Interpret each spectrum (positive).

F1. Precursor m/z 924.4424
over 15%: 69.0332 [C4H5O+] 87.0431 [C4H7O2+] 155.0702 [C8H11O3+] 173.0798 [C8H13O4+]
up to 15%: 136.0585 191.0892 259.1158 539.5558 821.6896 912.6078
Ion formula probably C42H70NO21+. Confidence 0.54. It comes off at 17.7 min.

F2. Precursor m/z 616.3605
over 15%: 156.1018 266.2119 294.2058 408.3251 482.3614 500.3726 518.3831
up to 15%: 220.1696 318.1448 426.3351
Neutral losses: H3PO4 to 518.3831. Fragments with one fitting formula: 156.1018 C8H14NO2+. It comes off at 17.8 min.

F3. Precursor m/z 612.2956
over 15%: 135.0804 [C9H11O+]
up to 15%: 107.0484 [C7H7O+] 109.1337 126.0193 165.1416 197.0319 340.9548 384.1768 533.3403 602.8213
Ion formula probably C37H42NO7+. This scan alone may not settle the call. Confidence 0.74. It comes off at 17.9 min.

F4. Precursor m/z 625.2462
over 15%: 195.0625 [C8H12NaO4+] 281.0992 [C12H18NaO6+] 367.1358 [C16H24NaO8+] 453.1723 [C20H30NaO10+ loss of C8H12O4]
up to 15%: 437.2130 [C21H34NaO8+ loss of C7H8O6] 539.2090 [C24H36NaO12+ loss of C4H6O2] 625.2444 [C28H42NaO14+ precursor]
Tentatively CC1CC(=O)OC(C)CC(=O)OC(C)CC(=O)OC(C)CC(=O)OC(C)CC(=O)OC(C)CC(=O)OC(C)CC(=O)O1 (C28H42O14, [M+Na]+). Confidence 0.59. It comes off at 17.9 min.
Candidates for C28H42O14 [M+Na]+, with the chance of each: CC1CC(=O)OC(C)CC(=O)OC(C)CC(=O)OC(C)CC(=O)OC(C)CC(=O)OC(C)CC(=O)OC(C)CC(=O)O1 0.59; CCC1OC(=O)C(CC)OC(=O)C(CC)OC(=O)C(CC)OC(=O)C(CC)OC(=O)C(CC)OC(=O)C(CC)OC1=O 0.06; not listed 0.35

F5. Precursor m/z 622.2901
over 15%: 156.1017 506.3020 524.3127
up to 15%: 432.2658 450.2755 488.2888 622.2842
Neutral losses: H3PO4 to 524.3127. Fragments with one fitting formula: 156.1017 C8H14NO2+. Tentative formulas, best first: C33H46NNaO7P+ 0.20. It comes off at 18.1 min.

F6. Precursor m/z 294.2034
over 15%: 112.0366 [C3H7NNaO2+ loss of C12H22O] 294.2034 [C15H29NNaO3+ precursor]
up to 15%: 82.0630 [C3H9NNa+] 89.0475 97.8528 177.7958 227.7976 239.0058 278.1796 282.3302
Tentatively N-Dodecanoyl-N-methylglycine, CCCCCCCCCCCC(=O)N(C)CC(=O)O or a related isomer (C15H29NO3, [M+Na]+). Confidence 0.53. It comes off at 18.2 min.
Candidates for C15H29NO3 [M+Na]+, with the chance of each: N-Dodecanoyl-N-methylglycine, CCCCCCCCCCCC(=O)N(C)CC(=O)O 0.53; not listed 0.47

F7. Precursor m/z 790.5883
over 15%: 115.0743 [C6H11O2+] 117.0907 [C6H13O2+]
up to 15%: 59.0486 [C3H7O+] 97.0636 [C6H9O+] 113.8987 175.1317 [C9H19O3+] 195.1057 318.1288 405.0480 630.6302
Likely CC(O)COC(C)COC(C)COC(C)COC(C)COC(C)COC(C)COC(C)COC(C)COC(C)COC(C)COC(C)COC(C)CO (C39H80O14, [M+NH4]+). Confidence 0.72. It comes off at 18.2 min.
Candidates for C39H80O14 [M+NH4]+, with the chance of each: CC(O)COC(C)COC(C)COC(C)COC(C)COC(C)COC(C)COC(C)COC(C)COC(C)COC(C)COC(C)COC(C)CO 0.72; not listed 0.28

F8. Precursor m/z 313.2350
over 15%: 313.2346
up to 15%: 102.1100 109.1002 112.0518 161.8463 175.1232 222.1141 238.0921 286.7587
Composition C16H34NaO4+; not identified further. This ion alone may not settle the call. It comes off at 18.4 min.

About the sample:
Source given for the study: environmental samples
Instrument: Q Exactive
Preparation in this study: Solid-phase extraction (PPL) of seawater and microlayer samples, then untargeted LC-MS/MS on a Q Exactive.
Extract: solid-phase extraction (PPL)
Setting: seaspray mesocosm
Material: sea surface microlayer
Study: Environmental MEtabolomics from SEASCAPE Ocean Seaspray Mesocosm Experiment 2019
